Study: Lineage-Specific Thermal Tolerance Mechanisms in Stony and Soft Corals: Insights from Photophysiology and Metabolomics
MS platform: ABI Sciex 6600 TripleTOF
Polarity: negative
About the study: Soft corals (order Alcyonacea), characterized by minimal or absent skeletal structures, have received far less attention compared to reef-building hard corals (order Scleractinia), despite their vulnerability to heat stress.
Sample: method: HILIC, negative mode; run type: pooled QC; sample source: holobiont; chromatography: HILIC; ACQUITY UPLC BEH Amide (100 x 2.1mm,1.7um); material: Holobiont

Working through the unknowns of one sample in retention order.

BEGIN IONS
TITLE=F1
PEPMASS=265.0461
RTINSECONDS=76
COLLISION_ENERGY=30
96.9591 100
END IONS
Reads as inorganic or metal-containing ion. Confidence 0.80. The spectrum may be mixed.

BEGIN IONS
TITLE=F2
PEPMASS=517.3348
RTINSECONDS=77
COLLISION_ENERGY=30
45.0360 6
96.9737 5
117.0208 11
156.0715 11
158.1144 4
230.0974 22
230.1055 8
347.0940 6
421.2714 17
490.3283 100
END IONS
Losses from the precursor: HCN to 490.3283. Low-mass fragments fit 45.0360 C2H5O-. Formula: undetermined. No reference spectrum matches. The spectrum may be mixed.

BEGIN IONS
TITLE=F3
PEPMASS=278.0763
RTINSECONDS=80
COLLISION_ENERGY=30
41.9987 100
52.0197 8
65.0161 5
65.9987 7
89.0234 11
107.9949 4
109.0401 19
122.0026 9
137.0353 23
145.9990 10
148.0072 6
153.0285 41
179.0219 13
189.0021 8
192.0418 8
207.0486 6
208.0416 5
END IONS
Low-mass fragments fit 89.0234 C3H5O3-, 52.0197 C3H2N-. Formula: undetermined. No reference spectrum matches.

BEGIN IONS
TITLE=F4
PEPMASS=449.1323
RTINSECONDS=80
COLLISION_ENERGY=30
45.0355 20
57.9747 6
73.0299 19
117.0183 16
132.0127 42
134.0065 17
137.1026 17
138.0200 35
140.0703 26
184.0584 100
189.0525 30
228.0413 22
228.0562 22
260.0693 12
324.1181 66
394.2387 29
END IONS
Low-mass fragments fit 73.0299 C3H5O2-, 45.0355 C2H5O-. Formula candidates: C20H25N4O4S2- (score 0.10, explains 93%). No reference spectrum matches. The spectrum may be mixed.

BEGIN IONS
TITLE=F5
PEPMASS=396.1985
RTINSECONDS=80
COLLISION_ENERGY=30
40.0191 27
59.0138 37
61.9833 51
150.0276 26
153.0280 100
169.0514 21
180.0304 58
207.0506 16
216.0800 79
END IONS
Low-mass fragments fit 59.0138 C2H3O2-, 40.0191 C2H2N-. Formula: undetermined. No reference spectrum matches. The spectrum may be mixed.

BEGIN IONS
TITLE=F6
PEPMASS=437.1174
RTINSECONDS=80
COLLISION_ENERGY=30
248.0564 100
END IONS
Formula candidates: C23H21N2O5S- (score 0.12, explains 95%). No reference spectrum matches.

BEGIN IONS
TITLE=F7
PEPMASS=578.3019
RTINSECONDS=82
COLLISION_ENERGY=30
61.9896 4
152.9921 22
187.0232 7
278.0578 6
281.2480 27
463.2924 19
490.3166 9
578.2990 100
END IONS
Formula candidates: C27H49NO10P- (score 0.10, explains 100%). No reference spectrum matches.

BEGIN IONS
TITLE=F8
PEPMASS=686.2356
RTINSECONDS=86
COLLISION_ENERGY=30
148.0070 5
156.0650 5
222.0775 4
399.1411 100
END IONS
Formula candidates: C34H41NO12P- (score 0.31, explains 100%). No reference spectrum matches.

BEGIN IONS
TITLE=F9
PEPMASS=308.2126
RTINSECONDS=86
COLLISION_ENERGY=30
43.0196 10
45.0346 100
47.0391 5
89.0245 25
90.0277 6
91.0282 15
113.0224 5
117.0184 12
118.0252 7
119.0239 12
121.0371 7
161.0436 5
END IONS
Low-mass fragments fit 45.0346 C2H5O-, 43.0196 C2H3O-. Formula: undetermined. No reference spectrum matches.

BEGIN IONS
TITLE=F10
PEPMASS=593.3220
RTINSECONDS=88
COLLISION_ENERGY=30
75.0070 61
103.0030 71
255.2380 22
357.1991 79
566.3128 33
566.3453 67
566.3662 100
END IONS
Losses from the precursor: HCN to 566.3128. Low-mass fragments fit 103.0030 C3H3O4-, 75.0070 C2H3O3-. Formula: undetermined. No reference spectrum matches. The spectrum may be mixed.

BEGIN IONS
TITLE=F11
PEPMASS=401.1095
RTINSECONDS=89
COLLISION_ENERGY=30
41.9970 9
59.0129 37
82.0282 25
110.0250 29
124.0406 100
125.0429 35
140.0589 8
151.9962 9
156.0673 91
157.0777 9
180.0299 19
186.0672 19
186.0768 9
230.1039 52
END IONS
Best ion formula, uncertain: C13H25N2O8S2-. Another ion of the same compound would help confirm this. Confidence 0.54. The spectrum may be mixed.
Peaks: m/z 41.9970 CNO- | m/z 59.0129 C2H3O2- | m/z 82.0282 C4H4NO- | m/z 110.0250 C5H4NO2- | m/z 124.0406 C6H6NO2- | m/z 156.0673 C7H10NO3- | m/z 157.0777 C10H9N2- | m/z 180.0299 C8H6NO4- | m/z 186.0768 C8H12NO4-

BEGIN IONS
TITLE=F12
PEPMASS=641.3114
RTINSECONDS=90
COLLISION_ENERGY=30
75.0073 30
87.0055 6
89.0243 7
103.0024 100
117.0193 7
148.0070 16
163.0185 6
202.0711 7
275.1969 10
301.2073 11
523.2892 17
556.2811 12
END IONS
Low-mass fragments fit 103.0024 C3H3O4-, 75.0073 C2H3O3-. Formula: undetermined. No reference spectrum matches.

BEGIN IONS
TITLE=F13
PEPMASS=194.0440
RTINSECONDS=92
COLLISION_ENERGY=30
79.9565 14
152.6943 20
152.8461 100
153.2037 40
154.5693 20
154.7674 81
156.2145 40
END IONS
Best ion formula, uncertain: C9H8NO4-. A better scan would help confirm this. Some main peaks are unassigned, so the spectrum may be mixed.

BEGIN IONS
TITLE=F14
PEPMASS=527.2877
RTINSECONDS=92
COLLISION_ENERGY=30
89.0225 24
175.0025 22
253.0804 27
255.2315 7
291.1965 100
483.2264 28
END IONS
Best ion formula, uncertain: C27H43O10-. Another ion of the same compound would help confirm this. Confidence 0.61.
Peaks: m/z 89.0225 C3H5O3- | m/z 255.2315 C16H31O2- | m/z 291.1965 C18H27O3- | m/z 483.2264 C24H35O10-

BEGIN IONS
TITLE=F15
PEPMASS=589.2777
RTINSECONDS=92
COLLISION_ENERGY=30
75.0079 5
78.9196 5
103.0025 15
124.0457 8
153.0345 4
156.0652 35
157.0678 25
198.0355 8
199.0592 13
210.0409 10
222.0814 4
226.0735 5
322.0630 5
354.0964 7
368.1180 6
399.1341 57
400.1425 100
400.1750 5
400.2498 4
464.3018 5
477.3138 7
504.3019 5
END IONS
Low-mass fragments fit 103.0025 C3H3O4-, 75.0079 C2H3O3-. Formula: undetermined. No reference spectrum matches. The spectrum may be mixed.

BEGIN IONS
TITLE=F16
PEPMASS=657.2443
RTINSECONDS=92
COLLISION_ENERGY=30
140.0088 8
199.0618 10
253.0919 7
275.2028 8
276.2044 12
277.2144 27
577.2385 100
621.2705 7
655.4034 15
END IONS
Formula candidates: C36H37N2O10- (score 0.09, explains 82%). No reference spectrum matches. The spectrum may be mixed.
